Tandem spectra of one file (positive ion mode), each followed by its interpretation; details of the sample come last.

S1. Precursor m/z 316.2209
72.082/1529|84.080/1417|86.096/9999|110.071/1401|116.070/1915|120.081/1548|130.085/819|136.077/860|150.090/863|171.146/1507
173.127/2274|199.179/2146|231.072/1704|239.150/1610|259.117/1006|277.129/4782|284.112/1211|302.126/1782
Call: Tentative composition C15H30N3O4+. A better scan would help confirm this. (p = 0.55). RT = 3.5 min.
Peak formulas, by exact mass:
  72.082: C4H10N+
  84.080: C5H10N+
  86.096: C5H12N+
  110.071: C5H8N3+
  116.070: C5H10NO2+
  120.081: C8H10N+
  130.085: C6H12NO2+
  150.090: C9H12NO+
  173.127: C8H17N2O2+
  199.179: C11H23N2O+

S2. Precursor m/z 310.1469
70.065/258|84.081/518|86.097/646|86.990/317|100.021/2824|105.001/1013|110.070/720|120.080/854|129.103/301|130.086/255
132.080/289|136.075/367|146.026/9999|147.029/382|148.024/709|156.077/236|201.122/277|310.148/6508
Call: Fragments with one fitting formula: 120.080 C8H10N+, 86.097 C5H12N+, 84.081 C5H10N+. Candidate ion formulas, none certain: C16H24NO3S+ (73% of fragment height). RT = 3.5 min

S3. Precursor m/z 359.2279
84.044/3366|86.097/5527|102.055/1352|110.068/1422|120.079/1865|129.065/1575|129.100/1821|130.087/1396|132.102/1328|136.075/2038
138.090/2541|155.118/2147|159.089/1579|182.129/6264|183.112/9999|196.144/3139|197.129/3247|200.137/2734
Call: Tentatively Gln-Val-Leu, CC(C)CC(NC(=O)C(NC(=O)C(N)CCC(N)=O)C(C)C)C(=O)O or a related isomer (C16H30N4O5, [M+H]+). (p = 0.51). RT = 3.6 min.
Possible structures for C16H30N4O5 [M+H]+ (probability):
  Gln-Val-Leu, CC(C)CC(NC(=O)C(NC(=O)C(N)CCC(N)=O)C(C)C)C(=O)O 0.28
  Gln-Val-Ile, CCC(C)C(NC(=O)C(NC(=O)C(N)CCC(N)=O)C(C)C)C(=O)O 0.08
  none of these 0.64
Peak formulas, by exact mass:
  84.044: C4H6NO+
  86.097: C5H12N+
  102.055: C4H8NO2+
  120.079: C8H10N+
  129.065: C5H9N2O2+
  132.102: C6H14NO2+
  136.075: C8H10NO+
  138.090: C8H12NO+
  155.118: C8H15N2O+
  182.129: C9H16N3O+
  183.112: C9H15N2O2+
  196.144: C10H18N3O+
  197.129: C10H17N2O2+

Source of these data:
Organism: Mus musculus
Instrument: maXis
Study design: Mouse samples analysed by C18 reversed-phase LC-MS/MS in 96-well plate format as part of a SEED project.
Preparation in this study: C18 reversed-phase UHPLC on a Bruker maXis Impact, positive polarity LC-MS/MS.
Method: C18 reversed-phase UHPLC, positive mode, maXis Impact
Study: SEED - select analysis files
